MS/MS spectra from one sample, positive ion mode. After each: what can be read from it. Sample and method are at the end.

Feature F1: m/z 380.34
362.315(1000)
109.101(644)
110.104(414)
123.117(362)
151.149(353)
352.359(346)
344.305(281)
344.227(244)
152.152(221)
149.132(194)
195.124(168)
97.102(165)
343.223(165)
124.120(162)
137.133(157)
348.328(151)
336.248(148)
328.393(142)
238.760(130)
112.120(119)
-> Low-mass fragments fit 151.149 C11H19+, 137.133 C10H17+, 123.117 C9H15+, 109.101 C8H13+, 97.102 C7H13+. RT = 1175 s

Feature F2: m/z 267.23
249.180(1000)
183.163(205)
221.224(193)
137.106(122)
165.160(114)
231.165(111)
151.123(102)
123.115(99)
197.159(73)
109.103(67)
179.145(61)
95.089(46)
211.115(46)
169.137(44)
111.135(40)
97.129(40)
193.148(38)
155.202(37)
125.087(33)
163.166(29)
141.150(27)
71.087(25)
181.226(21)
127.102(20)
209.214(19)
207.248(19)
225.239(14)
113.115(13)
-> Unknown. RT = 1177 s

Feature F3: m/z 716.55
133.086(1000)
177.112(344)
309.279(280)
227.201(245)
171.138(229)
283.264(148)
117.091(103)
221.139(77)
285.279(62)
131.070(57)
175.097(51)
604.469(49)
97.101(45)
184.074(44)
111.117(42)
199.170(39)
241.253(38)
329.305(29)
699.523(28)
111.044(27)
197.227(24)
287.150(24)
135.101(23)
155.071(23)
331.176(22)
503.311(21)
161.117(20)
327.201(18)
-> No annotation. RT = 1219 s

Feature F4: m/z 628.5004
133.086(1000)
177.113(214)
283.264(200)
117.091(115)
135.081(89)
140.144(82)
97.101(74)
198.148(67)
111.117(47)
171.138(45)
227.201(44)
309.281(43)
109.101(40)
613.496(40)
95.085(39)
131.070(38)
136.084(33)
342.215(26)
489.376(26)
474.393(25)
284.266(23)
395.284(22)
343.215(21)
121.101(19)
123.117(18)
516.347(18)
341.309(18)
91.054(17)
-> Low-mass fragments fit 140.144 C9H18N+, 135.081 C9H11O+, 97.101 C7H13+. RT = 1230 s

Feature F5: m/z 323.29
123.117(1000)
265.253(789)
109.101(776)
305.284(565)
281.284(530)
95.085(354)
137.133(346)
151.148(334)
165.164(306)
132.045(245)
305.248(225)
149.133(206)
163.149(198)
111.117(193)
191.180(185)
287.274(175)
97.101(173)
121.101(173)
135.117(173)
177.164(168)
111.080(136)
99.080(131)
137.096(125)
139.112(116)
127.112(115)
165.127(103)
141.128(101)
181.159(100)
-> Low-mass fragments fit 123.117 C9H15+, 121.101 C9H13+, 111.117 C8H15+, 109.101 C8H13+, 97.101 C7H13+, 95.085 C7H11+. RT = 1253 s

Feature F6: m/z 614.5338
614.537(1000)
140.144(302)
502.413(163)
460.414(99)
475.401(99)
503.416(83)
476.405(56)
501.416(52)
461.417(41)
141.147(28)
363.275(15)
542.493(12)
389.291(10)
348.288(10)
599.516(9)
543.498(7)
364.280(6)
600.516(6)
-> Low-mass fragments fit 140.144 C9H18N+. RT = 1259 s

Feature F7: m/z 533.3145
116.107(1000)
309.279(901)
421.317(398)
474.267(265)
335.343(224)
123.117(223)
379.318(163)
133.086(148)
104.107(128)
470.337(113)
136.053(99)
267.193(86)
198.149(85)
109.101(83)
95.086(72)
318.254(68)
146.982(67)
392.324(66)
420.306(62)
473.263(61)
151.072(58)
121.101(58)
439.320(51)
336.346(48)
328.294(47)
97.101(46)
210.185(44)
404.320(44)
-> Low-mass fragments fit 123.117 C9H15+, 121.101 C9H13+, 109.101 C8H13+, 104.107 C5H14NO+, 95.086 C7H11+. RT = 1285 s

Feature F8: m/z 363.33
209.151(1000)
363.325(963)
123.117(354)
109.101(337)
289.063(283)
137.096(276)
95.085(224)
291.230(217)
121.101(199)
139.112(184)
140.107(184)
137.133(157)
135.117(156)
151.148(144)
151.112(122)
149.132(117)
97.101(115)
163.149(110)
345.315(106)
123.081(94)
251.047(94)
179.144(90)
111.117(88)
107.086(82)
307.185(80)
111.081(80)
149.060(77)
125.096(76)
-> Low-mass fragments fit 163.149 C12H19+, 151.148 C11H19+, 151.112 C10H15O+, 149.132 C11H17+, 139.112 C9H15O+, 137.133 C10H17+, 137.096 C9H13O+, 135.117 C10H15+, 123.117 C9H15+, 121.101 C9H13+, 111.117 C8H15+, 111.081 C7H11O+, 109.101 C8H13+, 107.086 C8H11+, 97.101 C7H13+, 95.085 C7H11+. RT = 1292 s

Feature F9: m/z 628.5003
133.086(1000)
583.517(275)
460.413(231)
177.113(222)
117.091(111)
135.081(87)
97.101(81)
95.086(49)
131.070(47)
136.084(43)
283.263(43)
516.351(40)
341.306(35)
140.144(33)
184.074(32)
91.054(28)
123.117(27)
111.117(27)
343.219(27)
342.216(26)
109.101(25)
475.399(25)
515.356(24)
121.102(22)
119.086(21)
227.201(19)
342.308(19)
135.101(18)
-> Low-mass fragments fit 133.086 C6H13O3+, 117.091 C6H13O2+, 97.101 C7H13+. Possible markers: 133.086 (polyethylene glycol unit). RT = 1316 s

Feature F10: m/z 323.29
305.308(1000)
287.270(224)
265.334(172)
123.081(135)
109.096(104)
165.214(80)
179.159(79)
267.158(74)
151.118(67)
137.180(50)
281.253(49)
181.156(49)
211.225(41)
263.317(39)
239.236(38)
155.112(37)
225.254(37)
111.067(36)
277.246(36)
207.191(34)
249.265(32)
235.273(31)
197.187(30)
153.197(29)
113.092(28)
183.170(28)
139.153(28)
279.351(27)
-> Low-mass fragments fit 123.081 C8H11O+. RT = 1324 s

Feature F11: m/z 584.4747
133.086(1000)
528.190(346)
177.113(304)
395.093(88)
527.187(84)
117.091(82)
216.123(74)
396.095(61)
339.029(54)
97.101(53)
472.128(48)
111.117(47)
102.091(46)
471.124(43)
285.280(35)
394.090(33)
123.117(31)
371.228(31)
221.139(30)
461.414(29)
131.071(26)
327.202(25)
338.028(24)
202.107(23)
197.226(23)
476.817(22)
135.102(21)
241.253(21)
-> Low-mass fragments fit 133.086 C6H13O3+, 97.101 C7H13+. Possible markers: 133.086 (polyethylene glycol unit). RT = 1344 s

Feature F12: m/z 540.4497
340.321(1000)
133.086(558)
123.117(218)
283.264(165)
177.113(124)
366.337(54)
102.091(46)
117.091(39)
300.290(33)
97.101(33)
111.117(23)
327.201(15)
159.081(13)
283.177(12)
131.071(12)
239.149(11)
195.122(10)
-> Low-mass fragments fit 133.086 C6H13O3+, 123.117 C9H15+. Possible markers: 133.086 (polyethylene glycol unit). RT = 1406 s

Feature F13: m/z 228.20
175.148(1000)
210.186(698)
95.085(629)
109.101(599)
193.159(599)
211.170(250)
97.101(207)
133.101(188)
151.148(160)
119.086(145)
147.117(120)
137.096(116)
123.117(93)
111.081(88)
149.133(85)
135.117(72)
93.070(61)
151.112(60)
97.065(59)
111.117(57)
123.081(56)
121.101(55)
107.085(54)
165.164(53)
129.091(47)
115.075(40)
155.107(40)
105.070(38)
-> Unknown. RT = 1423 s

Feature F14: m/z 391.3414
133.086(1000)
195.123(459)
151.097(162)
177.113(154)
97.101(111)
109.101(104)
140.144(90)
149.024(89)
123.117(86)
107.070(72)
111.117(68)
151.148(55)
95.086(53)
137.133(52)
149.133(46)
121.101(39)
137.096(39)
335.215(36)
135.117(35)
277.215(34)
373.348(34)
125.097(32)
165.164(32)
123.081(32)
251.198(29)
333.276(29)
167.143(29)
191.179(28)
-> Low-mass fragments fit 151.148 C11H19+, 140.144 C9H18N+, 137.133 C10H17+, 133.086 C6H13O3+, 123.117 C9H15+, 111.117 C8H15+, 109.101 C8H13+, 107.070 C4H11O3+, 97.101 C7H13+, 95.086 C7H11+. Possible markers: 133.086 (polyethylene glycol unit). RT = 1491 s

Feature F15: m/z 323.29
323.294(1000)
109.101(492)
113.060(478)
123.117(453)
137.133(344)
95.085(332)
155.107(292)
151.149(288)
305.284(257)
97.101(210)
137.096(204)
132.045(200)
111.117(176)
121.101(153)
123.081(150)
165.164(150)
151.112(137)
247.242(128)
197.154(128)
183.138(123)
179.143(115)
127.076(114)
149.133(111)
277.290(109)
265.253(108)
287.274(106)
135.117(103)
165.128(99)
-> Low-mass fragments fit 123.117 C9H15+, 123.081 C8H11O+, 121.101 C9H13+, 111.117 C8H15+, 109.101 C8H13+, 97.101 C7H13+, 95.085 C7H11+. RT = 1496 s

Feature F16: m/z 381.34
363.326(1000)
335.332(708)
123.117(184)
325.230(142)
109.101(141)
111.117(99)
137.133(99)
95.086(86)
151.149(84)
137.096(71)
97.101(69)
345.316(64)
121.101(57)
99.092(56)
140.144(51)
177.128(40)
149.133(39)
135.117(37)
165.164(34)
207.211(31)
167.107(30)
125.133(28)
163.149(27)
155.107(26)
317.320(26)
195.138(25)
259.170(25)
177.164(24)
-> Low-mass fragments fit 151.149 C11H19+, 140.144 C9H18N+, 137.133 C10H17+, 137.096 C9H13O+, 123.117 C9H15+, 121.101 C9H13+, 111.117 C8H15+, 109.101 C8H13+, 99.092 C5H11N2+, 97.101 C7H13+, 95.086 C7H11+. RT = 1542 s

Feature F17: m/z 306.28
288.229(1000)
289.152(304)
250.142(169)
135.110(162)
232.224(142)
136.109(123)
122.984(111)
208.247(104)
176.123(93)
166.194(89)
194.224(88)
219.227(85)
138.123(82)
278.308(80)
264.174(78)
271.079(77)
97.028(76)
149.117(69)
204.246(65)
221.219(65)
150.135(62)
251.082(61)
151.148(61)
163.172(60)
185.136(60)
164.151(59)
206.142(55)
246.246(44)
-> Low-mass fragments fit 151.148 C11H19+. RT = 1635 s

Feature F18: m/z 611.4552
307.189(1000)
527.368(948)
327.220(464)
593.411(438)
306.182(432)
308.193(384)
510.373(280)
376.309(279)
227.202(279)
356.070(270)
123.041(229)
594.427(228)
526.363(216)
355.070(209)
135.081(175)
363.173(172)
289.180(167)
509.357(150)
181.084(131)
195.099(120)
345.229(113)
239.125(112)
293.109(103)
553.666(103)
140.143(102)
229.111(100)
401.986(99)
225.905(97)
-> Low-mass fragments fit 140.143 C9H18N+, 135.081 C9H11O+. RT = 1661 s

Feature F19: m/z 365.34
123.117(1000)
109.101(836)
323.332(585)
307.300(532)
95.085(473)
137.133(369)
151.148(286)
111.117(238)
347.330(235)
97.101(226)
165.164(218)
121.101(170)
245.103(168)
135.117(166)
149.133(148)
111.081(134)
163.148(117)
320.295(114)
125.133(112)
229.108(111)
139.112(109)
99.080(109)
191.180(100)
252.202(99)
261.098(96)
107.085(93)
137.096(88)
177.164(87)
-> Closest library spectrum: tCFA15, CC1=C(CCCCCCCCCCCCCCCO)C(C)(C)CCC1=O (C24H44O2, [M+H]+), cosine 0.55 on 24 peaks; too weak to name it. Low-mass fragments fit 165.164 C12H21+, 163.148 C12H19+, 151.148 C11H19+, 149.133 C11H17+, 139.112 C9H15O+, 137.133 C10H17+, 135.117 C10H15+, 125.133 C9H17+, 123.117 C9H15+, 121.101 C9H13+, 111.117 C8H15+, 109.101 C8H13+, 107.085 C8H11+, 97.101 C7H13+, 95.085 C7H11+. RT = 1681 s

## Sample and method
Organism: Homo sapiens
MS platform: LTQ Orbitrap Velos
Study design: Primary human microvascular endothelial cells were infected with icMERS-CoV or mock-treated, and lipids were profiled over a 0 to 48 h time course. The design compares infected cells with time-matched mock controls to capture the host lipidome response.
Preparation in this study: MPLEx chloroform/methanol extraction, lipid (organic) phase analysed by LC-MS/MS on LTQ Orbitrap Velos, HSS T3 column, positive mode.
Treatment: mock infection
Material: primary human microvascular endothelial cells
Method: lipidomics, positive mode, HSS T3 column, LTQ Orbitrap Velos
Extract: MPLEx chloroform phase (lipids)
Time: 36 h
Dataset: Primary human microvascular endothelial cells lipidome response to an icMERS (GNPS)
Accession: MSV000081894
